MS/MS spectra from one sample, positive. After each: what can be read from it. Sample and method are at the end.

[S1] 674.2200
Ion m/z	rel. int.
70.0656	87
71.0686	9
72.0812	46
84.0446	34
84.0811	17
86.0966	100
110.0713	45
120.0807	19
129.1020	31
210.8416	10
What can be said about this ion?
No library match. No confident formula. By mass alone: 120.0807 C8H10N+, 110.0713 C5H8N3+, 86.0966 C5H12N+, 84.0811 C5H10N+, 84.0446 C4H6NO+, 72.0812 C4H10N+, 70.0656 C4H8N+. Commonly read as 120.0807 (phenylalanine immonium), 110.0713 (histidine immonium), 86.0966 (leucine or isoleucine immonium), though other structures fit. RT 6.0 min.

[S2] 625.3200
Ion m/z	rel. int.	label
55.0548	6	C4H7+
60.0449	17	C2H6NO+
70.0655	61	C4H8N+
72.0810	47	C4H10N+
84.0809	35	C5H10N+
86.0966	100	C5H12N+
110.0713	45	C5H8N3+
120.0807	34	C8H10N+
129.1025	27	C6H13N2O+
136.0757	7	C8H10NO+
Best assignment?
Ion formula probably C28H45N6O10+. This spectrum alone may not be enough to confirm it. (p = 0.65). RT 6.1 min.
Possible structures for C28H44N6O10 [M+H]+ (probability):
- 0.11 CC(NC(=O)C(NC(=O)C(NC(=O)C(NC(=O)C(Cc1ccccc1)NC(=O)C(N)CO)C(C)C)C(C)O)C(C)O)C(=O)O (in silico)
- 0.89 something else

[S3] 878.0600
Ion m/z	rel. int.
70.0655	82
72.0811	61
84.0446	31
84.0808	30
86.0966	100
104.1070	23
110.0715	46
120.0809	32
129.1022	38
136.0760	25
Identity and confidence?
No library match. No confident formula. By mass alone: 136.0760 C8H10NO+, 129.1022 C6H13N2O+, 120.0809 C8H10N+, 110.0715 C5H8N3+, 104.1070 C5H14NO+, 86.0966 C5H12N+, 84.0808 C5H10N+, 84.0446 C4H6NO+, 72.0811 C4H10N+, 70.0655 C4H8N+. Commonly read as 136.0760 (tyrosine immonium), 120.0809 (phenylalanine immonium), 110.0715 (histidine immonium), though other structures fit. RT 6.2 min.

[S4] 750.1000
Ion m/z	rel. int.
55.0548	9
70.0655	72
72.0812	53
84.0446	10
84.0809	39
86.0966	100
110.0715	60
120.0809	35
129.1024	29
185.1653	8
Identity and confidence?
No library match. No confident formula. By mass alone: 129.1024 C6H13N2O+, 120.0809 C8H10N+, 110.0715 C5H8N3+, 86.0966 C5H12N+, 84.0809 C5H10N+, 84.0446 C4H6NO+, 72.0812 C4H10N+, 70.0655 C4H8N+, 55.0548 C4H7+. Commonly read as 120.0809 (phenylalanine immonium), 110.0715 (histidine immonium), 84.0809 (lysine or pipecolate immonium), though other structures fit. RT 6.4 min.

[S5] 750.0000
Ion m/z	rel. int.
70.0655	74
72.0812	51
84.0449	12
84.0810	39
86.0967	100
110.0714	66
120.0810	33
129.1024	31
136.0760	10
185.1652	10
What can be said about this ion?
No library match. No confident formula. By mass alone: 136.0760 C8H10NO+, 129.1024 C6H13N2O+, 120.0810 C8H10N+, 110.0714 C5H8N3+, 86.0967 C5H12N+, 84.0810 C5H10N+, 84.0449 C4H6NO+, 72.0812 C4H10N+, 70.0655 C4H8N+. Commonly read as 120.0810 (phenylalanine immonium), 110.0714 (histidine immonium), 86.0967 (leucine or isoleucine immonium), though other structures fit. RT 6.4 min.

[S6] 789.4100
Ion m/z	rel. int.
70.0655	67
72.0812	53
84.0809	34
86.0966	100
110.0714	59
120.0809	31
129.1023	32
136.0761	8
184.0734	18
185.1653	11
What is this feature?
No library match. No confident formula. By mass alone: 136.0761 C8H10NO+, 129.1023 C6H13N2O+, 120.0809 C8H10N+, 110.0714 C5H8N3+, 86.0966 C5H12N+, 84.0809 C5H10N+, 72.0812 C4H10N+, 70.0655 C4H8N+. Commonly read as 120.0809 (phenylalanine immonium), 110.0714 (histidine immonium), 84.0809 (lysine or pipecolate immonium), though other structures fit. RT 6.5 min.

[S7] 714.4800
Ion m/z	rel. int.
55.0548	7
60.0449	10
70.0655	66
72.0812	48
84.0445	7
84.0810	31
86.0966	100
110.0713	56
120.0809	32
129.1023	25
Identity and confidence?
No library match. No confident formula. By mass alone: 129.1023 C6H13N2O+, 120.0809 C8H10N+, 110.0713 C5H8N3+, 86.0966 C5H12N+, 84.0810 C5H10N+, 84.0445 C4H6NO+, 72.0812 C4H10N+, 70.0655 C4H8N+, 60.0449 C2H6NO+, 55.0548 C4H7+. Commonly read as 120.0809 (phenylalanine immonium), 110.0713 (histidine immonium), 86.0966 (leucine or isoleucine immonium), though other structures fit. RT 6.5 min.

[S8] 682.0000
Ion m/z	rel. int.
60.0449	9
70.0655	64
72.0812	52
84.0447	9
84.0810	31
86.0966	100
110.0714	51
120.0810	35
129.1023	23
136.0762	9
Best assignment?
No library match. No confident formula. By mass alone: 136.0762 C8H10NO+, 129.1023 C6H13N2O+, 120.0810 C8H10N+, 110.0714 C5H8N3+, 86.0966 C5H12N+, 84.0810 C5H10N+, 84.0447 C4H6NO+, 72.0812 C4H10N+, 70.0655 C4H8N+, 60.0449 C2H6NO+. Commonly read as 120.0810 (phenylalanine immonium), 110.0714 (histidine immonium), 86.0966 (leucine or isoleucine immonium), though other structures fit. RT 6.6 min.

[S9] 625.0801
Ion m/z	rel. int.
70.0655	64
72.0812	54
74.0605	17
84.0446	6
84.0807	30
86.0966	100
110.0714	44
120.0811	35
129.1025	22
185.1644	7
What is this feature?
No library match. No confident formula. By mass alone: 129.1025 C6H13N2O+, 120.0811 C8H10N+, 110.0714 C5H8N3+, 86.0966 C5H12N+, 84.0807 C5H10N+, 84.0446 C4H6NO+, 74.0605 C3H8NO+, 72.0812 C4H10N+, 70.0655 C4H8N+. Commonly read as 120.0811 (phenylalanine immonium), 110.0714 (histidine immonium), 84.0807 (lysine or pipecolate immonium), though other structures fit. RT 6.6 min.

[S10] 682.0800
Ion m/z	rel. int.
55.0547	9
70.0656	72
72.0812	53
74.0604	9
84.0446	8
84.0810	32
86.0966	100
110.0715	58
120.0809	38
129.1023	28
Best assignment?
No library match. No confident formula. By mass alone: 129.1023 C6H13N2O+, 120.0809 C8H10N+, 110.0715 C5H8N3+, 86.0966 C5H12N+, 84.0810 C5H10N+, 84.0446 C4H6NO+, 74.0604 C3H8NO+, 72.0812 C4H10N+, 70.0656 C4H8N+, 55.0547 C4H7+. Commonly read as 120.0809 (phenylalanine immonium), 110.0715 (histidine immonium), 86.0966 (leucine or isoleucine immonium), though other structures fit. RT 6.7 min.

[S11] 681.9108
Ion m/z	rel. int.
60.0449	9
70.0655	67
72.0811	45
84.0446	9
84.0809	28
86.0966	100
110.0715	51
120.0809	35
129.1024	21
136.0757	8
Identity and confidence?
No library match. No confident formula. By mass alone: 136.0757 C8H10NO+, 129.1024 C6H13N2O+, 120.0809 C8H10N+, 110.0715 C5H8N3+, 86.0966 C5H12N+, 84.0809 C5H10N+, 84.0446 C4H6NO+, 72.0811 C4H10N+, 70.0655 C4H8N+, 60.0449 C2H6NO+. Commonly read as 120.0809 (phenylalanine immonium), 110.0715 (histidine immonium), 86.0966 (leucine or isoleucine immonium), though other structures fit. RT 6.7 min.

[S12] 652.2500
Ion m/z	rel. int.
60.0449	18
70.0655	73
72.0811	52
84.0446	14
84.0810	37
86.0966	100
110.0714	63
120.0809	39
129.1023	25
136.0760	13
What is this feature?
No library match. No confident formula. By mass alone: 136.0760 C8H10NO+, 129.1023 C6H13N2O+, 120.0809 C8H10N+, 110.0714 C5H8N3+, 86.0966 C5H12N+, 84.0810 C5H10N+, 84.0446 C4H6NO+, 72.0811 C4H10N+, 70.0655 C4H8N+, 60.0449 C2H6NO+. Commonly read as 120.0809 (phenylalanine immonium), 110.0714 (histidine immonium), 84.0810 (lysine or pipecolate immonium), though other structures fit. RT 6.7 min.

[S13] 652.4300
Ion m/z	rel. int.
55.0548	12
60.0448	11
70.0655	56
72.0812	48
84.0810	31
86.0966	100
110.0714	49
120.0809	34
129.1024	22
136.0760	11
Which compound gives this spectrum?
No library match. No confident formula. By mass alone: 136.0760 C8H10NO+, 129.1024 C6H13N2O+, 120.0809 C8H10N+, 110.0714 C5H8N3+, 86.0966 C5H12N+, 84.0810 C5H10N+, 72.0812 C4H10N+, 70.0655 C4H8N+, 60.0448 C2H6NO+, 55.0548 C4H7+. Commonly read as 120.0809 (phenylalanine immonium), 110.0714 (histidine immonium), 86.0966 (leucine or isoleucine immonium), though other structures fit. RT 6.8 min.

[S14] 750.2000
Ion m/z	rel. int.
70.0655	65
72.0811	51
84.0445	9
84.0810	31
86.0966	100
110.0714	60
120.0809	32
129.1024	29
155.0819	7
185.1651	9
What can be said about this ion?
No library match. No confident formula. By mass alone: 155.0819 C7H11N2O2+, 129.1024 C6H13N2O+, 120.0809 C8H10N+, 110.0714 C5H8N3+, 86.0966 C5H12N+, 84.0810 C5H10N+, 84.0445 C4H6NO+, 72.0811 C4H10N+, 70.0655 C4H8N+. Commonly read as 120.0809 (phenylalanine immonium), 110.0714 (histidine immonium), 84.0810 (lysine or pipecolate immonium), though other structures fit. RT 6.8 min.

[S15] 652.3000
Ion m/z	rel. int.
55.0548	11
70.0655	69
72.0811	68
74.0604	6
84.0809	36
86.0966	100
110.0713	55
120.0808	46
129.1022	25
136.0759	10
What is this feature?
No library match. No confident formula. By mass alone: 136.0759 C8H10NO+, 129.1022 C6H13N2O+, 120.0808 C8H10N+, 110.0713 C5H8N3+, 86.0966 C5H12N+, 84.0809 C5H10N+, 74.0604 C3H8NO+, 72.0811 C4H10N+, 70.0655 C4H8N+, 55.0548 C4H7+. Commonly read as 120.0808 (phenylalanine immonium), 110.0713 (histidine immonium), 86.0966 (leucine or isoleucine immonium), though other structures fit. RT 6.8 min.

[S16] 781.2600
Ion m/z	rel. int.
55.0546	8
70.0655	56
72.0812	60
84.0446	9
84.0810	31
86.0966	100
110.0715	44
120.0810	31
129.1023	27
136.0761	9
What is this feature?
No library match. No confident formula. By mass alone: 136.0761 C8H10NO+, 129.1023 C6H13N2O+, 120.0810 C8H10N+, 110.0715 C5H8N3+, 86.0966 C5H12N+, 84.0810 C5H10N+, 84.0446 C4H6NO+, 72.0812 C4H10N+, 70.0655 C4H8N+, 55.0546 C4H7+. Commonly read as 120.0810 (phenylalanine immonium), 110.0715 (histidine immonium), 86.0966 (leucine or isoleucine immonium), though other structures fit. RT 6.8 min.

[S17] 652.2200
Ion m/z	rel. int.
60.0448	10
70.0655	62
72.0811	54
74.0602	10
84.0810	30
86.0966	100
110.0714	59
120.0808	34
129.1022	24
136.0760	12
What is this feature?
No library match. Candidate ion formulas, none certain: C25H38N3O17+, score 0.17. By mass alone: 136.0760 C8H10NO+, 120.0808 C8H10N+, 110.0714 C5H8N3+, 86.0966 C5H12N+, 84.0810 C5H10N+, 74.0602 C3H8NO+, 72.0811 C4H10N+, 70.0655 C4H8N+, 60.0448 C2H6NO+. Commonly read as 120.0808 (phenylalanine immonium), 110.0714 (histidine immonium), 84.0810 (lysine or pipecolate immonium), though other structures fit. RT 6.9 min.

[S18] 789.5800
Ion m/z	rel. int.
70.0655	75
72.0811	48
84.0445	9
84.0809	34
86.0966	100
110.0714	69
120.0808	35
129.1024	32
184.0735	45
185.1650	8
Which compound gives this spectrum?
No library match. No confident formula. By mass alone: 129.1024 C6H13N2O+, 120.0808 C8H10N+, 110.0714 C5H8N3+, 86.0966 C5H12N+, 84.0809 C5H10N+, 84.0445 C4H6NO+, 72.0811 C4H10N+, 70.0655 C4H8N+. Commonly read as 120.0808 (phenylalanine immonium), 110.0714 (histidine immonium), 84.0809 (lysine or pipecolate immonium), though other structures fit. RT 7.0 min.

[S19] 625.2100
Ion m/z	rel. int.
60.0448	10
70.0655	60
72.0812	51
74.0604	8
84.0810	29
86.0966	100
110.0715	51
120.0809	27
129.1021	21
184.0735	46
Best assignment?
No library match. Candidate ion formulas, none certain: C25H33N6O13+, score 0.14. By mass alone: 120.0809 C8H10N+, 110.0715 C5H8N3+, 86.0966 C5H12N+, 84.0810 C5H10N+, 74.0604 C3H8NO+, 72.0812 C4H10N+, 70.0655 C4H8N+, 60.0448 C2H6NO+. Commonly read as 120.0809 (phenylalanine immonium), 110.0715 (histidine immonium), 84.0810 (lysine or pipecolate immonium), though other structures fit. RT 7.0 min.

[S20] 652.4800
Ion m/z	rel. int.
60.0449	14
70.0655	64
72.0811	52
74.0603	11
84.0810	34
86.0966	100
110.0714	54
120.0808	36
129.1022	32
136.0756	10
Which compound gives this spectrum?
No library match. No confident formula. By mass alone: 120.0808 C8H10N+, 110.0714 C5H8N3+, 86.0966 C5H12N+, 84.0810 C5H10N+, 74.0603 C3H8NO+, 72.0811 C4H10N+, 70.0655 C4H8N+, 60.0449 C2H6NO+. Commonly read as 120.0808 (phenylalanine immonium), 110.0714 (histidine immonium), 86.0966 (leucine or isoleucine immonium), though other structures fit. RT 7.0 min.

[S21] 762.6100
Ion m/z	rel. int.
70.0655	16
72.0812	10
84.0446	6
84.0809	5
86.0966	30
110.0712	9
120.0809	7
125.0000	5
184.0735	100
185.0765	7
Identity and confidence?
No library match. No confident formula. By mass alone: 120.0809 C8H10N+, 110.0712 C5H8N3+, 86.0966 C5H12N+, 84.0446 C4H6NO+, 72.0812 C4H10N+, 70.0655 C4H8N+. Commonly read as 70.0655 (proline immonium), though other structures fit. RT 7.0 min.

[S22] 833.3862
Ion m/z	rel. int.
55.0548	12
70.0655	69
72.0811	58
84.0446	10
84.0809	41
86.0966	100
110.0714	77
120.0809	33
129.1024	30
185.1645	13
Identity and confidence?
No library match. No confident formula. By mass alone: 129.1024 C6H13N2O+, 120.0809 C8H10N+, 110.0714 C5H8N3+, 86.0966 C5H12N+, 84.0809 C5H10N+, 84.0446 C4H6NO+, 72.0811 C4H10N+, 70.0655 C4H8N+, 55.0548 C4H7+. Commonly read as 120.0809 (phenylalanine immonium), 110.0714 (histidine immonium), 84.0809 (lysine or pipecolate immonium), though other structures fit. RT 7.0 min.

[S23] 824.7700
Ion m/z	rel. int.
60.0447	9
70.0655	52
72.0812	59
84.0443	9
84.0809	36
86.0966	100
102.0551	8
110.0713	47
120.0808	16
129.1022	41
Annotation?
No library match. No confident formula. By mass alone: 129.1022 C6H13N2O+, 120.0808 C8H10N+, 110.0713 C5H8N3+, 102.0551 C4H8NO2+, 86.0966 C5H12N+, 84.0809 C5H10N+, 84.0443 C4H6NO+, 72.0812 C4H10N+, 70.0655 C4H8N+, 60.0447 C2H6NO+. Commonly read as 120.0808 (phenylalanine immonium), 110.0713 (histidine immonium), 84.0809 (lysine or pipecolate immonium), though other structures fit. RT 7.0 min.

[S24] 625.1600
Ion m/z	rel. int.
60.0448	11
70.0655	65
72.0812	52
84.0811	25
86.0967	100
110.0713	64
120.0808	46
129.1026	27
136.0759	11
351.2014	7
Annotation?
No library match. No confident formula. By mass alone: 136.0759 C8H10NO+, 129.1026 C6H13N2O+, 120.0808 C8H10N+, 110.0713 C5H8N3+, 86.0967 C5H12N+, 84.0811 C5H10N+, 72.0812 C4H10N+, 70.0655 C4H8N+, 60.0448 C2H6NO+. Commonly read as 120.0808 (phenylalanine immonium), 110.0713 (histidine immonium), 86.0967 (leucine or isoleucine immonium), though other structures fit. RT 7.1 min.

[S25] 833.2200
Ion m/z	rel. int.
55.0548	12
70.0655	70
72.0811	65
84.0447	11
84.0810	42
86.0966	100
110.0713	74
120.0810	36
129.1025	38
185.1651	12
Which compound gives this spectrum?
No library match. No confident formula. By mass alone: 129.1025 C6H13N2O+, 120.0810 C8H10N+, 110.0713 C5H8N3+, 86.0966 C5H12N+, 84.0810 C5H10N+, 84.0447 C4H6NO+, 72.0811 C4H10N+, 70.0655 C4H8N+, 55.0548 C4H7+. Commonly read as 120.0810 (phenylalanine immonium), 110.0713 (histidine immonium), 84.0810 (lysine or pipecolate immonium), though other structures fit. RT 7.1 min.

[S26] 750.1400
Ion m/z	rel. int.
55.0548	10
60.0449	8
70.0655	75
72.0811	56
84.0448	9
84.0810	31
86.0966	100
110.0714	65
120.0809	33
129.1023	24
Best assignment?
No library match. No confident formula. By mass alone: 129.1023 C6H13N2O+, 120.0809 C8H10N+, 110.0714 C5H8N3+, 86.0966 C5H12N+, 84.0810 C5H10N+, 84.0448 C4H6NO+, 72.0811 C4H10N+, 70.0655 C4H8N+, 60.0449 C2H6NO+, 55.0548 C4H7+. Commonly read as 120.0809 (phenylalanine immonium), 110.0714 (histidine immonium), 84.0810 (lysine or pipecolate immonium), though other structures fit. RT 7.1 min.

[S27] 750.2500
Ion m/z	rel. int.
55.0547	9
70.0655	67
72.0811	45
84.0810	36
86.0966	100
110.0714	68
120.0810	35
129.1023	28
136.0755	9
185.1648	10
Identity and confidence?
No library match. No confident formula. By mass alone: 129.1023 C6H13N2O+, 120.0810 C8H10N+, 110.0714 C5H8N3+, 86.0966 C5H12N+, 84.0810 C5H10N+, 72.0811 C4H10N+, 70.0655 C4H8N+, 55.0547 C4H7+. Commonly read as 120.0810 (phenylalanine immonium), 110.0714 (histidine immonium), 84.0810 (lysine or pipecolate immonium), though other structures fit. RT 7.1 min.

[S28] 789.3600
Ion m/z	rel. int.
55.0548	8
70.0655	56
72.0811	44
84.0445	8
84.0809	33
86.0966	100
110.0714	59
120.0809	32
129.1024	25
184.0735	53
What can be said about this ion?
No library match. No confident formula. By mass alone: 129.1024 C6H13N2O+, 120.0809 C8H10N+, 110.0714 C5H8N3+, 86.0966 C5H12N+, 84.0809 C5H10N+, 84.0445 C4H6NO+, 72.0811 C4H10N+, 70.0655 C4H8N+, 55.0548 C4H7+. Commonly read as 120.0809 (phenylalanine immonium), 110.0714 (histidine immonium), 84.0809 (lysine or pipecolate immonium), though other structures fit. RT 7.1 min.

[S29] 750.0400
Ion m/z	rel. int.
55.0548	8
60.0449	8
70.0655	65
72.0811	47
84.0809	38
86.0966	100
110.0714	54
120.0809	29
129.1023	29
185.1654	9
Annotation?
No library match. No confident formula. By mass alone: 129.1023 C6H13N2O+, 120.0809 C8H10N+, 110.0714 C5H8N3+, 86.0966 C5H12N+, 84.0809 C5H10N+, 72.0811 C4H10N+, 70.0655 C4H8N+, 60.0449 C2H6NO+, 55.0548 C4H7+. Commonly read as 120.0809 (phenylalanine immonium), 110.0714 (histidine immonium), 84.0809 (lysine or pipecolate immonium), though other structures fit. RT 7.1 min.

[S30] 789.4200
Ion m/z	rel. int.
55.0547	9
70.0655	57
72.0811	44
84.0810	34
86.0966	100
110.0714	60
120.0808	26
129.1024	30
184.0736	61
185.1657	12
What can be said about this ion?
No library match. No confident formula. By mass alone: 129.1024 C6H13N2O+, 120.0808 C8H10N+, 110.0714 C5H8N3+, 86.0966 C5H12N+, 84.0810 C5H10N+, 72.0811 C4H10N+, 70.0655 C4H8N+, 55.0547 C4H7+. Commonly read as 120.0808 (phenylalanine immonium), 110.0714 (histidine immonium), 84.0810 (lysine or pipecolate immonium), though other structures fit. RT 7.1 min.

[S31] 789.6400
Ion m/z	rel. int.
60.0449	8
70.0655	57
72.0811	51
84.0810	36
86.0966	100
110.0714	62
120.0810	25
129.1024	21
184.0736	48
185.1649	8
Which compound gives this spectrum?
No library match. No confident formula. By mass alone: 129.1024 C6H13N2O+, 120.0810 C8H10N+, 110.0714 C5H8N3+, 86.0966 C5H12N+, 84.0810 C5H10N+, 72.0811 C4H10N+, 70.0655 C4H8N+, 60.0449 C2H6NO+. Commonly read as 120.0810 (phenylalanine immonium), 110.0714 (histidine immonium), 84.0810 (lysine or pipecolate immonium), though other structures fit. RT 7.2 min.

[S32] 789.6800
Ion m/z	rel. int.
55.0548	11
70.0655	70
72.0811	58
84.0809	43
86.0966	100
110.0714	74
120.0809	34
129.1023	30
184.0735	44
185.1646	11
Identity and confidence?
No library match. No confident formula. By mass alone: 129.1023 C6H13N2O+, 120.0809 C8H10N+, 110.0714 C5H8N3+, 86.0966 C5H12N+, 84.0809 C5H10N+, 72.0811 C4H10N+, 70.0655 C4H8N+, 55.0548 C4H7+. Commonly read as 120.0809 (phenylalanine immonium), 110.0714 (histidine immonium), 84.0809 (lysine or pipecolate immonium), though other structures fit. RT 7.2 min.

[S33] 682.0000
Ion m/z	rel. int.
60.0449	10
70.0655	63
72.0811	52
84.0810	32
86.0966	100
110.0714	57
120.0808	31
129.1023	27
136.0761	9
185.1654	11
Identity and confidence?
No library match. No confident formula. By mass alone: 136.0761 C8H10NO+, 129.1023 C6H13N2O+, 120.0808 C8H10N+, 110.0714 C5H8N3+, 86.0966 C5H12N+, 84.0810 C5H10N+, 72.0811 C4H10N+, 70.0655 C4H8N+, 60.0449 C2H6NO+. Commonly read as 120.0808 (phenylalanine immonium), 110.0714 (histidine immonium), 86.0966 (leucine or isoleucine immonium), though other structures fit. RT 7.2 min.

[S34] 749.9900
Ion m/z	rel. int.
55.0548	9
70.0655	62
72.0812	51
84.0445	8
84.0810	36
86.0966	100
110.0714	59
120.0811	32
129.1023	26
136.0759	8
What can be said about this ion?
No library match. No confident formula. By mass alone: 136.0759 C8H10NO+, 129.1023 C6H13N2O+, 120.0811 C8H10N+, 110.0714 C5H8N3+, 86.0966 C5H12N+, 84.0810 C5H10N+, 84.0445 C4H6NO+, 72.0812 C4H10N+, 70.0655 C4H8N+, 55.0548 C4H7+. Commonly read as 120.0811 (phenylalanine immonium), 110.0714 (histidine immonium), 84.0810 (lysine or pipecolate immonium), though other structures fit. RT 7.3 min.

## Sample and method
Species: Mus musculus
MS platform: Q Exactive
Preparation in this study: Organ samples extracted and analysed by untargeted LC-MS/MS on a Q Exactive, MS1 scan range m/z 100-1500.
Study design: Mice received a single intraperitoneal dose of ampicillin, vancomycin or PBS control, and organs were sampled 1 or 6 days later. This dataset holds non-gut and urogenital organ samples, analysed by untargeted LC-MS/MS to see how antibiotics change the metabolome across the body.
Sex: female
Material: blood
Study: ABX 3D Mouse Plates 22-28
